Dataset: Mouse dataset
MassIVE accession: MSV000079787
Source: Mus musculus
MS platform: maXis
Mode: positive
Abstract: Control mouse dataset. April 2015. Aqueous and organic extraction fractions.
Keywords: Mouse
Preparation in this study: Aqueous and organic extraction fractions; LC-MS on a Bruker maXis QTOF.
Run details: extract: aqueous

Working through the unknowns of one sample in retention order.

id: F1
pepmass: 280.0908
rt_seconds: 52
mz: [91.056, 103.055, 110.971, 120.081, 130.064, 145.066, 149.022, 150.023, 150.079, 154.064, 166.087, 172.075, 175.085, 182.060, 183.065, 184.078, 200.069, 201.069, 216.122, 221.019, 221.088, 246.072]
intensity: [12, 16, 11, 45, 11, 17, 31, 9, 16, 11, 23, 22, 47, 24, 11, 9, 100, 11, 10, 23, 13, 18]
Composition C8H20NNaO6P+; not identified further. Another ion of the same compound would help confirm this.

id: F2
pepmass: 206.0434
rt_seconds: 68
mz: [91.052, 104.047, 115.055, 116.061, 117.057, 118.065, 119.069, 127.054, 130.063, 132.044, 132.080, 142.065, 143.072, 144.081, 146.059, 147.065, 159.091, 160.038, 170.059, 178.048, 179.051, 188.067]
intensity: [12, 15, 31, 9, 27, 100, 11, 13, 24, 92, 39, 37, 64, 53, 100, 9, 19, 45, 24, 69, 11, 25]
Peaks explained: 160.038 C9H6NO2+, 132.044 C8H6NO+, 118.065 C8H8N+, 115.055 C9H7+. C10H8NO4+; most likely C10H7NO4 as [M+H]+. No structure assigned.

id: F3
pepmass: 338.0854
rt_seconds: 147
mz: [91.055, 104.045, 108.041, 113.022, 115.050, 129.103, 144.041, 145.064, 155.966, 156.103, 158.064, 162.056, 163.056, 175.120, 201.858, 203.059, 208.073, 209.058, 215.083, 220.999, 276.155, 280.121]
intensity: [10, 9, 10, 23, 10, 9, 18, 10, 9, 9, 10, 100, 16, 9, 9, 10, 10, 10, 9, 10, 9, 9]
Fragment formulas: 209.058 C14H9O2+, 145.064 C10H9O+. Tentative composition C15H16NO8+.

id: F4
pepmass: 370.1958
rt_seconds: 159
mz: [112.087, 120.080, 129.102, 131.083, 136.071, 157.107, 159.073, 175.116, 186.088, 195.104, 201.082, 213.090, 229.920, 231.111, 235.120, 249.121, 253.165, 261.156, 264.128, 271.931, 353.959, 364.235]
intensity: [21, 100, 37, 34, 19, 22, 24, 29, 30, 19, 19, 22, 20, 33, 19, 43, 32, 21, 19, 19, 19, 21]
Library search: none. Candidate ion formulas, none certain: C17H28N3O6+ (59% of fragment height). Small ions: 120.080 C8H10N+. Often a marker: 120.080 (phenylalanine immonium); isomers are possible.

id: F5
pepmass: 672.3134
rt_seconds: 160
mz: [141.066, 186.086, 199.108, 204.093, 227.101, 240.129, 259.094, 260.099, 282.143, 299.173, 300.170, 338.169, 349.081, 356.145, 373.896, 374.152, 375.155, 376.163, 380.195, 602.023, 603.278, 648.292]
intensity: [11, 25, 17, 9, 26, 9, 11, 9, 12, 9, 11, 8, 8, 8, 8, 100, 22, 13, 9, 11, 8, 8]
C28H46N7O12+; most likely C28H45N7O12 as [M+H]+. No structure assigned. A better scan would help confirm this. Estimated probability 0.74.

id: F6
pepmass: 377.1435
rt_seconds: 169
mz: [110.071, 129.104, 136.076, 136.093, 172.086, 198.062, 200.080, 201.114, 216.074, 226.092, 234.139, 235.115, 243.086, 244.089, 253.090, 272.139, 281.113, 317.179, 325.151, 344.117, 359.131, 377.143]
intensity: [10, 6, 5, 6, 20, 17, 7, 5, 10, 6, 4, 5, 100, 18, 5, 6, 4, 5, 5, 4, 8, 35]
Fragment formulas: 281.113 C13H17N2O5+, 272.139 C15H18N3O2+, 200.080 C11H10N3O+, 172.086 C10H10N3+, 136.076 C8H10NO+, 110.071 C5H8N3+. [M+H]+ of C17H20N4O6, probably Riboflavin, Cc1cc2nc3c(=O)[nH]c(=O)nc-3n(CC(O)C(O)C(O)CO)c2cc1C. Likely class: Pteridines and derivatives. Estimated probability 0.87.
Ranked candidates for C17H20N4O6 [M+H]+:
Riboflavin, Cc1cc2nc3c(=O)[nH]c(=O)nc-3n(CC(O)C(O)C(O)CO)c2cc1C (87%)
something else (13%)

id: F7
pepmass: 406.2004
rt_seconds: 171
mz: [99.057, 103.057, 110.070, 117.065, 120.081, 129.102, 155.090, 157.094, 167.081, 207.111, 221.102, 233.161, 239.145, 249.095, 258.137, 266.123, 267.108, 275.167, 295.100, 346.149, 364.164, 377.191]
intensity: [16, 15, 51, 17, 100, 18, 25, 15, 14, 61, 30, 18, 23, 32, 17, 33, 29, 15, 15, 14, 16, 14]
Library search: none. No formula scored well. Small ions: 120.081 C8H10N+, 117.065 C4H9N2O2+, 110.070 C5H8N3+. Often a marker: 120.081 (phenylalanine immonium), 110.070 (histidine immonium); isomers are possible.

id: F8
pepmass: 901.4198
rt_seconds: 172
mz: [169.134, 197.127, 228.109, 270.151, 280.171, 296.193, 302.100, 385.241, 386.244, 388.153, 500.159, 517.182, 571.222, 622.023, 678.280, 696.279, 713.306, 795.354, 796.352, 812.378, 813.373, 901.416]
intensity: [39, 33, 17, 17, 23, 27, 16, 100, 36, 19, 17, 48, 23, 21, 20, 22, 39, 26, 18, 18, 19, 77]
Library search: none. No formula scored well. Small ions: 169.134 C9H17N2O+.

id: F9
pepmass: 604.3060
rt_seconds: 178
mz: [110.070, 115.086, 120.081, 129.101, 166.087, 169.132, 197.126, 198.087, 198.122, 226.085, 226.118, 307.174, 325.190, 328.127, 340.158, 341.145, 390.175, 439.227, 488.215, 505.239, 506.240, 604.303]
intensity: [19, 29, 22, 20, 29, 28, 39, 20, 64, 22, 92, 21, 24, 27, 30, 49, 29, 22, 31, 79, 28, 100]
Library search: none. No formula scored well. Small ions: 166.087 C9H12NO2+, 120.081 C8H10N+, 115.086 C5H11N2O+. Often a marker: 120.081 (phenylalanine immonium); isomers are possible.

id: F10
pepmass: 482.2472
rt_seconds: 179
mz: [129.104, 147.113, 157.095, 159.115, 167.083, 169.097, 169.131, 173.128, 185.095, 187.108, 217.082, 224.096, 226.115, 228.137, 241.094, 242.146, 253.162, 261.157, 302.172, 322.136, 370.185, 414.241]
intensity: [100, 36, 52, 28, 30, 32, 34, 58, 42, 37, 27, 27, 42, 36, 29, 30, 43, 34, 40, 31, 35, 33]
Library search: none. No formula scored well.

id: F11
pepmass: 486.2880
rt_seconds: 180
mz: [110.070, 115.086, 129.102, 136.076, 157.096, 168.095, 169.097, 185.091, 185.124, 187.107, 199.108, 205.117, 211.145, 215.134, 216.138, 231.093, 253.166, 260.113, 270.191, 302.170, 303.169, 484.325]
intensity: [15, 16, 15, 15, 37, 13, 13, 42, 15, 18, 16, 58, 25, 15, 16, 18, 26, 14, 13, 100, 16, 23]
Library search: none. No formula scored well. Small ions: 136.076 C8H10NO+, 115.086 C5H11N2O+, 110.070 C5H8N3+. Often a marker: 136.076 (tyrosine immonium); isomers are possible.

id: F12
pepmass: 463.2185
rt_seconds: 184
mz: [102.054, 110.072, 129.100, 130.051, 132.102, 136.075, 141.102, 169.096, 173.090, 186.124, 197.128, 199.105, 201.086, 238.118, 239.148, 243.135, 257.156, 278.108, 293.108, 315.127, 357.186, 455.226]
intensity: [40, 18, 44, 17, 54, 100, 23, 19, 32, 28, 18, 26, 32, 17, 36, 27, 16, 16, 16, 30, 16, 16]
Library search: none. No formula scored well. Small ions: 102.054 C4H8NO2+.

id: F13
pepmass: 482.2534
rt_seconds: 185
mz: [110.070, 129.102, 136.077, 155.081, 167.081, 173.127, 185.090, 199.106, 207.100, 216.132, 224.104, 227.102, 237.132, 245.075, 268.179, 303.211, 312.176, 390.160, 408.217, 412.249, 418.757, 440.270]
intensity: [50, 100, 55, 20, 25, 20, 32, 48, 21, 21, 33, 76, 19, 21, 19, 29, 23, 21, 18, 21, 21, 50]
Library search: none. No formula scored well. Small ions: 110.070 C5H8N3+. Often a marker: 110.070 (histidine immonium); isomers are possible.

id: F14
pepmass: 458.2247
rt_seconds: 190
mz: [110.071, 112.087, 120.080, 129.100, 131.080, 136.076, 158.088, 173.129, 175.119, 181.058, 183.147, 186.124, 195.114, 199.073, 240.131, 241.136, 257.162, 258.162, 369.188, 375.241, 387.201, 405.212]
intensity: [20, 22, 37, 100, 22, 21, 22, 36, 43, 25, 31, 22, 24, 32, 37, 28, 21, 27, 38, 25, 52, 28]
Tentative composition C24H32N3O6+. This spectrum alone may not be enough to confirm it. Estimated probability 0.62.

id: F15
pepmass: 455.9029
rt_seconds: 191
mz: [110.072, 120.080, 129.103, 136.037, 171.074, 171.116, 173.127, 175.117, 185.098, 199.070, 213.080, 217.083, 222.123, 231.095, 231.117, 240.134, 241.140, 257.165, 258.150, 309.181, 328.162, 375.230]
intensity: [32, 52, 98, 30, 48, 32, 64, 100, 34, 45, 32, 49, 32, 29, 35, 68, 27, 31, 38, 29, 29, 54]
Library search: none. No formula scored well. Small ions: 129.103 C6H13N2O+, 120.080 C8H10N+. Often a marker: 120.080 (phenylalanine immonium); isomers are possible.

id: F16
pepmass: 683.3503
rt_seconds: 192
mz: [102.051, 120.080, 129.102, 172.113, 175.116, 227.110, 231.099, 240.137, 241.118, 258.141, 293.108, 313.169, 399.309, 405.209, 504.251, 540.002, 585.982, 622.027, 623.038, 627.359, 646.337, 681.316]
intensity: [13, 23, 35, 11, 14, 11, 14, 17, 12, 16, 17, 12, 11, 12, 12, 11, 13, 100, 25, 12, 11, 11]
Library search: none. No formula scored well. Small ions: 129.102 C6H13N2O+, 120.080 C8H10N+. Often a marker: 120.080 (phenylalanine immonium); isomers are possible.

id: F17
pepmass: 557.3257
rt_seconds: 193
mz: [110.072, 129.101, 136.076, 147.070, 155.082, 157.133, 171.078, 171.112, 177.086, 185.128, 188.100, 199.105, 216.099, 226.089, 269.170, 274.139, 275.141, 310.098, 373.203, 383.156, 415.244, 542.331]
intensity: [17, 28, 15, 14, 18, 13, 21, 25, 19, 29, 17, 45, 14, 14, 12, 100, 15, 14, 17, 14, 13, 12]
C25H45N6O8+; most likely C25H44N6O8 as [M+H]+. No structure assigned. A better scan would help confirm this. Estimated probability 0.81.

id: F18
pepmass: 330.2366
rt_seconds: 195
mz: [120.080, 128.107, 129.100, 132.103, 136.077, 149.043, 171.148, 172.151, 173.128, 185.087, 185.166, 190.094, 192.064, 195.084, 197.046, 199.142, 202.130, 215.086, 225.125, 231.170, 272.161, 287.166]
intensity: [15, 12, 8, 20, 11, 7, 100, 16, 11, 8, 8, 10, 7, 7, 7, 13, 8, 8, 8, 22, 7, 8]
Fragment formulas: 231.170 C11H23N2O3+, 171.148 C9H19N2O+, 120.080 C8H10N+. Tentative composition C16H32N3O4+. Estimated probability 0.56.
Ranked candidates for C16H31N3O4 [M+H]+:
Val-Val-Ile, CCC(C)C(NC(=O)C(NC(=O)C(N)C(C)C)C(C)C)C(=O)O (23%)
something else (77%)

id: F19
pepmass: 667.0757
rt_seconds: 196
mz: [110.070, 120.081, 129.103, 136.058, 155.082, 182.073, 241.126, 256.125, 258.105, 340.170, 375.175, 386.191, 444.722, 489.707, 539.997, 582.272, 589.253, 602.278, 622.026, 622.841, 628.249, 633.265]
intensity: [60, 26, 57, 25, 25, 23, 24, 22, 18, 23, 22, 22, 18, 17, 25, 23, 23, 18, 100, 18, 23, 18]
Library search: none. No formula scored well. Small ions: 129.103 C6H13N2O+, 120.081 C8H10N+, 110.070 C5H8N3+. Often a marker: 120.081 (phenylalanine immonium), 110.070 (histidine immonium); isomers are possible.

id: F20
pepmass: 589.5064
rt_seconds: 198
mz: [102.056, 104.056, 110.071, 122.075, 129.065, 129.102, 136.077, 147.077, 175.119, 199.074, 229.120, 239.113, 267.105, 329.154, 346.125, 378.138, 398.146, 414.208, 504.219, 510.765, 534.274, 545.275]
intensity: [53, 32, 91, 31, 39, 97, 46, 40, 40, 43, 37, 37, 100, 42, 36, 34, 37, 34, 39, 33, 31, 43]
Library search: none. No formula scored well. Small ions: 129.065 C5H9N2O2+, 102.056 C4H8NO2+.

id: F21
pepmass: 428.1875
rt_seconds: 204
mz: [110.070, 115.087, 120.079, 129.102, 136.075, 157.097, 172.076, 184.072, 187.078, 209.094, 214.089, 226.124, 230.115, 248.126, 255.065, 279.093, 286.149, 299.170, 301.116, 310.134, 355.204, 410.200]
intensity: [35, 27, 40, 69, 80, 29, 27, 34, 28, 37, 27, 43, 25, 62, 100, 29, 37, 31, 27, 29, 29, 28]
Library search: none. No formula scored well. Losses from the precursor: C6H12O6 to 248.126. Small ions: 115.087 C5H11N2O+.

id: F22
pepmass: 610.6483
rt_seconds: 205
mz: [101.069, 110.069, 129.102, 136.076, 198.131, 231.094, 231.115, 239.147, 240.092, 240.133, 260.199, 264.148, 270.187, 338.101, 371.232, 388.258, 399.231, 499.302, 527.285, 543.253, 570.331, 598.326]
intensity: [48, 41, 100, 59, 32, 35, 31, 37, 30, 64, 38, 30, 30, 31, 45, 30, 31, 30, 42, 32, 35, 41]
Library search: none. No formula scored well. Small ions: 136.076 C8H10NO+. Often a marker: 136.076 (tyrosine immonium); isomers are possible.
